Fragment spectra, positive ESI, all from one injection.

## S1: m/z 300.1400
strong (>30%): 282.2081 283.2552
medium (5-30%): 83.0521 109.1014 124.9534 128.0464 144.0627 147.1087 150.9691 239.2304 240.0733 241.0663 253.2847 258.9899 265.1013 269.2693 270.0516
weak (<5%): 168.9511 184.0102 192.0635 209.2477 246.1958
Losses from the precursor: C3H9N to 241.0663. Fragments with one fitting formula: 109.1014 C8H13+. Elutes at 13.9 min.

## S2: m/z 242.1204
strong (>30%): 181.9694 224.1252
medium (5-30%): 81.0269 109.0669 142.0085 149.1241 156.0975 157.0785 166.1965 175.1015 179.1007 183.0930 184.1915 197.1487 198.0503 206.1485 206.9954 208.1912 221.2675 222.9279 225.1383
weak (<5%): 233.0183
Tentative composition C12H20NO2S+. A better scan would help confirm this. Much of the strong signal is not assigned to this ion. Elutes at 14.0 min.

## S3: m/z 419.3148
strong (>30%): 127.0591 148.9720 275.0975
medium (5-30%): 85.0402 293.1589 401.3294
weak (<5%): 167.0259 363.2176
Ion formula C26H43O4+; adduct and structure open. A better scan would help confirm this. Much of the strong signal is not assigned to this ion. Elutes at 14.0 min.

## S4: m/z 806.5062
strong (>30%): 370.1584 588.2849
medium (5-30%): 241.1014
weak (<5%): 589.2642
Ion C48H69N3NaO6+, likely [M+Na]+ of C48H69N3O6; structure open. Likely class: Benzene and substituted derivatives. A better scan would help confirm this. Estimated probability 0.75. Elutes at 14.0 min.
Chance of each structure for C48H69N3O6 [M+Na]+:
  Irganox 3114, CC(C)(C)c1cc(Cn2c(=O)n(Cc3cc(C(C)(C)C)c(O)c(C(C)(C)C)c3)c(=O)n(Cc3cc(C(C)(C)C)c(O)c(C(C)(C)C)c3)c2=O)cc(C(C)(C)C)c1O, p=30%
  something else, p=70%
Peak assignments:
  370.1584 C28H20N+
  241.1014 C19H13+

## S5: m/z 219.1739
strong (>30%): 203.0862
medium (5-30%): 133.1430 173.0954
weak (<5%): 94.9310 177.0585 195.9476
Tentative composition C15H23O+. Much of the strong signal is not assigned to this ion. Elutes at 14.1 min.

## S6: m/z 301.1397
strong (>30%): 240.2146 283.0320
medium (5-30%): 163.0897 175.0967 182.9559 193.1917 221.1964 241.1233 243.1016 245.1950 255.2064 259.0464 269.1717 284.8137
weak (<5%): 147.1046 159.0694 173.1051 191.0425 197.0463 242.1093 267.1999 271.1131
Tentative composition C16H22NaO4+. A better scan would help confirm this. Much of the strong signal is not assigned to this ion. Elutes at 14.1 min.

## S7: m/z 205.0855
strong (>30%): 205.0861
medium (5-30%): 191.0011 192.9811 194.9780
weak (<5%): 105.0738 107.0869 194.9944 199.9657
Tentative composition C12H13O3+. A better scan would help confirm this. Elutes at 14.2 min.

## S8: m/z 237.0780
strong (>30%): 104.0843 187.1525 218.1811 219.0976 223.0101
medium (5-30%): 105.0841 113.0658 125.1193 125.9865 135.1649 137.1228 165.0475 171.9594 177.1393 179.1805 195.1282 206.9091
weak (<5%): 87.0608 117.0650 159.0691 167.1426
Tentative composition C12H14ClN2O+. A better scan would help confirm this. Much of the strong signal is not assigned to this ion. Elutes at 14.2 min.

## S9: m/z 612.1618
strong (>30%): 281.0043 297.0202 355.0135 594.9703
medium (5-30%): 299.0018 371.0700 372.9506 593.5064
Reads as siloxane background ion. A better scan would help confirm this. Estimated probability 0.93. Elutes at 14.3 min.

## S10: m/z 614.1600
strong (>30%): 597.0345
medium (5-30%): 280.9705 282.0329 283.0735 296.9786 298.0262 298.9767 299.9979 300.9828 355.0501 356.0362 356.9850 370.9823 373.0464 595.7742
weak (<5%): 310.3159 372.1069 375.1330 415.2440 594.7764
Reads as siloxane background ion. A better scan would help confirm this. Estimated probability 0.93. Elutes at 14.3 min.

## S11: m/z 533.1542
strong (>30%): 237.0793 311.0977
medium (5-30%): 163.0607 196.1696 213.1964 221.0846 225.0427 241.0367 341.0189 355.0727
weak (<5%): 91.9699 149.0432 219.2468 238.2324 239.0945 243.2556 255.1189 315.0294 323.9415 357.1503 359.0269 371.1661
Candidate ion formulas, none certain: C20H29N4O11S+ (92% of fragment height). Elutes at 14.4 min.

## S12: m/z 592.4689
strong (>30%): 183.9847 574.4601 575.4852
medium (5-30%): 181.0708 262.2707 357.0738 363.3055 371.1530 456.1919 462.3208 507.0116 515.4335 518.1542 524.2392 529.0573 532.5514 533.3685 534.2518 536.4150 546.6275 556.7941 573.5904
Ion formula C32H67NO6P+; adduct and structure open. A better scan would help confirm this. Elutes at 14.5 min.

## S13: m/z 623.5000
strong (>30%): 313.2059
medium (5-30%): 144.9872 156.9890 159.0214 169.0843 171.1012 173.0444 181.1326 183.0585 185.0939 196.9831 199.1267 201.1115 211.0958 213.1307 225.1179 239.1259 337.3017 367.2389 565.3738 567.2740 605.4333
Ion formula C41H67O4+; adduct and structure open. A better scan would help confirm this. Much of the strong signal is not assigned to this ion. Elutes at 14.5 min.

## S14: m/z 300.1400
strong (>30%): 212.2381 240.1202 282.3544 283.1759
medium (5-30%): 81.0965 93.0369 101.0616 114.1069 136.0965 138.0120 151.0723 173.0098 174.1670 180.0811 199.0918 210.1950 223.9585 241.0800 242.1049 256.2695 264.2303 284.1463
Losses from the precursor: C2H4O2 to 240.1202. Fragments with one fitting formula: 136.0965 C5H14NO3+. Elutes at 14.6 min.

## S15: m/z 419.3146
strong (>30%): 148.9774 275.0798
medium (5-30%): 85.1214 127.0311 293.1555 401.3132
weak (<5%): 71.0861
Ion formula C26H43O4+; adduct and structure open. A better scan would help confirm this. Much of the strong signal is not assigned to this ion. Elutes at 14.6 min.

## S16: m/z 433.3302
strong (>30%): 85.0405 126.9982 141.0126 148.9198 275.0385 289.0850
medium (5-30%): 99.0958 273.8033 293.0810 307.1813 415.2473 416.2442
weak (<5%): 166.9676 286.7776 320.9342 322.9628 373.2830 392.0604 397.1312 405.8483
Tentative composition C27H45O4+. A better scan would help confirm this. Much of the strong signal is not assigned to this ion. Elutes at 14.6 min.

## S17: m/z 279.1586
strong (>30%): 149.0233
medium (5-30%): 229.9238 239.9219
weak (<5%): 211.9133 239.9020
Ion C16H23O4+, likely [M+H]+ of C16H22O4; structure open. A better scan would help confirm this. Estimated probability 0.85. Elutes at 14.8 min.
Chance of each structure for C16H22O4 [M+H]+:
  Dibutyl phthalate, CCCCOC(=O)c1ccccc1C(=O)OCCCC, p=29%
  Octyl hydrogen phthalate, CCCCCCCCOC(=O)c1ccccc1C(=O)O, p=5%
  Diisobutyl phthalate, CC(C)COC(=O)c1ccccc1C(=O)OCC(C)C, p=5%
  something else, p=61%
Peak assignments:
  149.0233 C8H5O3+

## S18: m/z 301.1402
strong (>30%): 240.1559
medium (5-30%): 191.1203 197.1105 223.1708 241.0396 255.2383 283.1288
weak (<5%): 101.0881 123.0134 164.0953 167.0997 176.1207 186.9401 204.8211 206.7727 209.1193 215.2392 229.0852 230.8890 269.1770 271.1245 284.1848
Tentative composition C16H22NaO4+. This ion alone may not settle the call. Much of the strong signal is not assigned to this ion. Elutes at 14.8 min.

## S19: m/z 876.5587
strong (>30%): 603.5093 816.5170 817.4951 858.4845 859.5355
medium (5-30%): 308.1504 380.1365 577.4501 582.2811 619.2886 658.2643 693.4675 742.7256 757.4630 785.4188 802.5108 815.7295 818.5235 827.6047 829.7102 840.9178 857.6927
Tentative composition C45H83NO13P+. A better scan would help confirm this. Elutes at 14.9 min.

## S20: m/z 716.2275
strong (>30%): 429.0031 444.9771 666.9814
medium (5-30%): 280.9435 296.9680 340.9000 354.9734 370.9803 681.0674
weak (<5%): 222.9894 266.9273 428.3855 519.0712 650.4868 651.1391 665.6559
Reads as siloxane background ion. A better scan would help confirm this. Estimated probability 0.93. Elutes at 15.0 min.

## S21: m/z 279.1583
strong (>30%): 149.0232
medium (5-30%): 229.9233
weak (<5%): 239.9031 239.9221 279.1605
Ion C16H23O4+, likely [M+H]+ of C16H22O4; structure open. Estimated probability 0.92. Elutes at 15.1 min.
Chance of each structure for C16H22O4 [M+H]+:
  Dibutyl phthalate, CCCCOC(=O)c1ccccc1C(=O)OCCCC, p=30%
  Diisobutyl phthalate, CC(C)COC(=O)c1ccccc1C(=O)OCC(C)C, p=8%
  MEHP, CCCCC(CC)COC(=O)c1ccccc1C(=O)O, p=5%
  Octyl hydrogen phthalate, CCCCCCCCOC(=O)c1ccccc1C(=O)O, p=5%
  something else, p=52%
Peak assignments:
  279.1605 precursor
  149.0232 C8H5O3+

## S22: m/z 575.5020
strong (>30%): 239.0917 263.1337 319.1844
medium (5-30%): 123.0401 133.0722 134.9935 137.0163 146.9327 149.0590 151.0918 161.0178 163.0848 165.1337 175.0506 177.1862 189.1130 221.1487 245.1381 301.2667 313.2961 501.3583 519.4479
Ion formula C37H67O4+; adduct and structure open. A better scan would help confirm this. Much of the strong signal is not assigned to this ion. Elutes at 15.2 min.

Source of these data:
Source: Homo sapiens
Instrument: LTQ Velos ETD
Material: blood plasma
Method: LC-MS/MS lipidomics, positive mode
Clinical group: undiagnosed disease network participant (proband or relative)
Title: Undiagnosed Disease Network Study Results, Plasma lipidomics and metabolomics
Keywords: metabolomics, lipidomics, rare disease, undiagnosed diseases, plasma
